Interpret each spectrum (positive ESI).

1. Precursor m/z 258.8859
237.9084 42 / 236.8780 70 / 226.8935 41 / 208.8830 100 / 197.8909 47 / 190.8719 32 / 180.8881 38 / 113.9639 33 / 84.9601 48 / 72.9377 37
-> Reads as inorganic or metal-containing ion. Estimated probability 0.80. Observed at 385 s.

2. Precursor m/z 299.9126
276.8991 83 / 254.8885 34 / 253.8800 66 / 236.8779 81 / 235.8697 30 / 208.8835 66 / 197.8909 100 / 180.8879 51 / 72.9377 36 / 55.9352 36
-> Reads as inorganic or metal-containing ion. Estimated probability 0.80. Observed at 408 s.

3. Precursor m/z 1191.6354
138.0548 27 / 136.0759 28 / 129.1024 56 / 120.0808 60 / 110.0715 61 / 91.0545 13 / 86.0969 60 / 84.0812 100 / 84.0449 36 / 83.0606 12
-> By mass alone: 120.0808 C8H10N+, 110.0715 C5H8N3+, 91.0545 C7H7+, 86.0969 C5H12N+, 84.0812 C5H10N+, 84.0449 C4H6NO+, 83.0606 C4H7N2+. Formula: undetermined. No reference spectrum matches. Observed at 369 s.

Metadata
Organism or sample type: Mus musculus
MS platform: Q Exactive
Material: heart slices
Latitude and longitude as deposited: 35.19 N, 97.44 W
Method: C8 column, positive mode, Q Exactive
Extract: methanol-water (1:1)
Project: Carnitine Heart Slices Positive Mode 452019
